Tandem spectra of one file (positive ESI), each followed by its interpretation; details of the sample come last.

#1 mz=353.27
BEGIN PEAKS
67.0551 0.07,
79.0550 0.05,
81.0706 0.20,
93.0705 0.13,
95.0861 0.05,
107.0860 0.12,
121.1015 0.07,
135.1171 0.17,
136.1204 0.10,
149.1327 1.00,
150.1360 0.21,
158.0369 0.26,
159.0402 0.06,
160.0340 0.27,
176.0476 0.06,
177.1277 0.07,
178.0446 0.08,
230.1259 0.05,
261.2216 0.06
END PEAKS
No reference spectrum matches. No confident formula. Low-mass fragments fit 121.1015 C9H13+, 107.0860 C8H11+, 95.0861 C7H11+, 93.0705 C7H9+, 81.0706 C6H9+, 79.0550 C6H7+, 67.0551 C5H7+. Retention time: 39.3 min.

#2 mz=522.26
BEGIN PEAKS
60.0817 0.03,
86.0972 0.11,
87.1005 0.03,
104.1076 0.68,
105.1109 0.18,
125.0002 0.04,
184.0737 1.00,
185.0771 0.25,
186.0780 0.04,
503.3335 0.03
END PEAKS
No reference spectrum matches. No confident formula. Low-mass fragments fit 104.1076 C5H14NO+, 86.0972 C5H12N+. Retention time: 39.3 min.

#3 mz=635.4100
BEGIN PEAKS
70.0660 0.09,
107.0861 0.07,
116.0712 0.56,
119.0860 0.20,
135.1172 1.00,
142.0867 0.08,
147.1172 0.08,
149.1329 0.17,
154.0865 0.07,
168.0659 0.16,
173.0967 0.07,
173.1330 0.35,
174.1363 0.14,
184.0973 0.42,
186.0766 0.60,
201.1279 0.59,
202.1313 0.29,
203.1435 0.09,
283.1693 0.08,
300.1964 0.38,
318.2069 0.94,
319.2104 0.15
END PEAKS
Possibly a dimer of the ion at 318.2069. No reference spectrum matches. No confident formula. Low-mass fragments fit 173.1330 C13H17+, 147.1172 C11H15+, 142.0867 C7H12NO2+, 119.0860 C9H11+, 116.0712 C5H10NO2+, 107.0861 C8H11+, 70.0660 C4H8N+. Retention time: 39.3 min.

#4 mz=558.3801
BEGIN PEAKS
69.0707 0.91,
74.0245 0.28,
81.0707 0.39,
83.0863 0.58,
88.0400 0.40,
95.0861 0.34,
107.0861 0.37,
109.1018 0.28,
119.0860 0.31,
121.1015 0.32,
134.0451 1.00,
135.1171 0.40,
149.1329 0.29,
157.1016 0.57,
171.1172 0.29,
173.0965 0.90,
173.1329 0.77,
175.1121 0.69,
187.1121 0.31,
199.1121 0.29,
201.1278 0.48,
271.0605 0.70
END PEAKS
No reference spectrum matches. No confident formula. Low-mass fragments fit 173.1329 C13H17+, 171.1172 C13H15+, 157.1016 C12H13+, 121.1015 C9H13+, 119.0860 C9H11+, 109.1018 C8H13+, 107.0861 C8H11+, 95.0861 C7H11+, 88.0400 C3H6NO2+, 83.0863 C6H11+, 81.0707 C6H9+, 74.0245 C2H4NO2+, 69.0707 C5H9+. Retention time: 39.4 min.

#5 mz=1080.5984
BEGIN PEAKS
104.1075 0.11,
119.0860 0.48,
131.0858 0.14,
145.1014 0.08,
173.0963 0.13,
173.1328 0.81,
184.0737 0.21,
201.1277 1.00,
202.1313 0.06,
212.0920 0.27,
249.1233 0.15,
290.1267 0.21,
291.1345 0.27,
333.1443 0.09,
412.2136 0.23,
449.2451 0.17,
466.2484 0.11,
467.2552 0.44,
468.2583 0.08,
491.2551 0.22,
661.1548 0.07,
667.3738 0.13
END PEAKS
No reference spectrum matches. No confident formula. Low-mass fragments fit 173.1328 C13H17+, 145.1014 C11H13+, 131.0858 C10H11+, 119.0860 C9H11+, 104.1075 C5H14NO+. Retention time: 39.4 min.

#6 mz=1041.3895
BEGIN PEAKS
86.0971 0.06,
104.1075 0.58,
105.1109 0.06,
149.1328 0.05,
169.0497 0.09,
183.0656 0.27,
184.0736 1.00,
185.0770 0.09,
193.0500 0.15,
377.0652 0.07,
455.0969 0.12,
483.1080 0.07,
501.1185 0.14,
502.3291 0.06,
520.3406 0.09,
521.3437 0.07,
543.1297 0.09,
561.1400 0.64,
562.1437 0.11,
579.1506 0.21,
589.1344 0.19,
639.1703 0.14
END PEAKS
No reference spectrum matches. No confident formula. Low-mass fragments fit 104.1075 C5H14NO+, 86.0971 C5H12N+. Retention time: 39.4 min.

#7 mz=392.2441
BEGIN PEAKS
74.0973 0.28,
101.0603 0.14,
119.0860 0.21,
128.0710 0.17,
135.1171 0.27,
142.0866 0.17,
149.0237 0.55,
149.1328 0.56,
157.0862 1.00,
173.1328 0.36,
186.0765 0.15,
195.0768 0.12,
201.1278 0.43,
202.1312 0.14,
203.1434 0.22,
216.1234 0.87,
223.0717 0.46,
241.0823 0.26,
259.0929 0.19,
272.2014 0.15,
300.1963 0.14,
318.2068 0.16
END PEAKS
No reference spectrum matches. No confident formula. Low-mass fragments fit 173.1328 C13H17+, 128.0710 C6H10NO2+, 119.0860 C9H11+, 101.0603 C5H9O2+, 74.0973 C4H12N+. Retention time: 39.4 min.

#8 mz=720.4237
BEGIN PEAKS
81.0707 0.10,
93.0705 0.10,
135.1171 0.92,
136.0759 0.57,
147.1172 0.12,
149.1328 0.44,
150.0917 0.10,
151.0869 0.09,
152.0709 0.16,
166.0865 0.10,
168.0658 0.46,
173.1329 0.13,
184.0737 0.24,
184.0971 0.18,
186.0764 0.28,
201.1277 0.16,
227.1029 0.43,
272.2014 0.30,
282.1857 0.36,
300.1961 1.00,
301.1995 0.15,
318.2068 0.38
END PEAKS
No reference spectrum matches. No confident formula. Low-mass fragments fit 173.1329 C13H17+, 150.0917 C9H12NO+, 147.1172 C11H15+, 93.0705 C7H9+, 81.0707 C6H9+. Retention time: 39.5 min.

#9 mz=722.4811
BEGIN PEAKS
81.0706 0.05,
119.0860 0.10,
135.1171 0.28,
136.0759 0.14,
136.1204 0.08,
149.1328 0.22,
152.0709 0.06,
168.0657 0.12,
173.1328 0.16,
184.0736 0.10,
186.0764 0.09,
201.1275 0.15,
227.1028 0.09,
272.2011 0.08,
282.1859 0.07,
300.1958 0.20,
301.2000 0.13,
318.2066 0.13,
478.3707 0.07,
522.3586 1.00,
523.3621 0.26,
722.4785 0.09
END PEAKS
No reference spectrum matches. No confident formula. Low-mass fragments fit 173.1328 C13H17+, 119.0860 C9H11+, 81.0706 C6H9+. Retention time: 39.5 min.

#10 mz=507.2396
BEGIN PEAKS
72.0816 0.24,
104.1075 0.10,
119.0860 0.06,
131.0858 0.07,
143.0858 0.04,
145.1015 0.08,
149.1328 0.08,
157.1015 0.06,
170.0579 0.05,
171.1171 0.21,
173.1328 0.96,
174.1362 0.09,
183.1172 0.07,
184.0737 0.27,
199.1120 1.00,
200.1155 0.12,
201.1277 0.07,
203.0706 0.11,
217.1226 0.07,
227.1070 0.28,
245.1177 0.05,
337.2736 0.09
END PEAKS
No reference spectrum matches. No confident formula. Low-mass fragments fit 173.1328 C13H17+, 171.1171 C13H15+, 157.1015 C12H13+, 145.1015 C11H13+, 131.0858 C10H11+, 119.0860 C9H11+, 104.1075 C5H14NO+, 72.0816 C4H10N+. Retention time: 39.5 min.

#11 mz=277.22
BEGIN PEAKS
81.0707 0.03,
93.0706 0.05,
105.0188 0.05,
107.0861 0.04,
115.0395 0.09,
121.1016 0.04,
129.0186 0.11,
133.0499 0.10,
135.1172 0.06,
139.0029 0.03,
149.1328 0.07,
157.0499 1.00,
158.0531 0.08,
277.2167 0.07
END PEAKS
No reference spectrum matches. No confident formula. Retention time: 39.5 min.

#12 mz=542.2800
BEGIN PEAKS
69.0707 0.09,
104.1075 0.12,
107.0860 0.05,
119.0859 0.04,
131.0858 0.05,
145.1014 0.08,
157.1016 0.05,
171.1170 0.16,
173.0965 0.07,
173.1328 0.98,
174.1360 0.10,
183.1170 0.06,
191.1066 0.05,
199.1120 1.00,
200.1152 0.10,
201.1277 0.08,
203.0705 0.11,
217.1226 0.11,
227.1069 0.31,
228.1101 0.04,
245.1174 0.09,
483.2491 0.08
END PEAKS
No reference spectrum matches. No confident formula. Low-mass fragments fit 173.1328 C13H17+, 171.1170 C13H15+, 145.1014 C11H13+, 131.0858 C10H11+, 104.1075 C5H14NO+, 69.0707 C5H9+. Retention time: 39.5 min.

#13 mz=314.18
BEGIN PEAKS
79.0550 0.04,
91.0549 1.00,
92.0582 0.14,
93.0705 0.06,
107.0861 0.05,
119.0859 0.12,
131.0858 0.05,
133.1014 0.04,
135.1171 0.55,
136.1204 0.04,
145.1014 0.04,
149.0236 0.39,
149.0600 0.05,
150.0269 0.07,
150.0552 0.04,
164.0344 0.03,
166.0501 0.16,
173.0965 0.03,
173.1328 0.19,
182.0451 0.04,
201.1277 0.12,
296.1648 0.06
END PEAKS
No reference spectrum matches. No confident formula. Low-mass fragments fit 119.0859 C9H11+, 107.0861 C8H11+, 93.0705 C7H9+, 91.0549 C7H7+. Retention time: 39.5 min.

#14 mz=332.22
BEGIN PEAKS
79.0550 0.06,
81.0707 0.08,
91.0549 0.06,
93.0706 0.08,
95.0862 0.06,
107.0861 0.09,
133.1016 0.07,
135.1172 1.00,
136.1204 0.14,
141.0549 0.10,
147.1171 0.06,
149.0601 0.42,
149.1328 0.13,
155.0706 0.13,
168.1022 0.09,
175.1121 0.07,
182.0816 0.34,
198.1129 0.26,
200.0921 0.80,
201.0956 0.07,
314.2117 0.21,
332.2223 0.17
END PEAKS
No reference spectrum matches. No confident formula. Low-mass fragments fit 147.1171 C11H15+, 133.1016 C10H13+, 107.0861 C8H11+, 95.0862 C7H11+, 93.0706 C7H9+, 91.0549 C7H7+, 81.0707 C6H9+, 79.0550 C6H7+. Retention time: 39.6 min.

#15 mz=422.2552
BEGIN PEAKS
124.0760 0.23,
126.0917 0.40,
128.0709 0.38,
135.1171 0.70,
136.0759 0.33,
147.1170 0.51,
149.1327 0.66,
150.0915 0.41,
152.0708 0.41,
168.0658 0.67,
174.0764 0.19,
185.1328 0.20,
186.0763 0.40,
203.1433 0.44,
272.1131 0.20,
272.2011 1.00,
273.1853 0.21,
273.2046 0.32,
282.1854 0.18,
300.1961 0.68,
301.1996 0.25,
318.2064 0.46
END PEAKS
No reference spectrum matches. No confident formula. Low-mass fragments fit 147.1170 C11H15+, 126.0917 C7H12NO+, 124.0760 C7H10NO+. Retention time: 39.6 min.

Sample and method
Sample origin: Aspergillus aculeatus
Mass spectrometer: Q Exactive
Study: FAC-MS A terreus
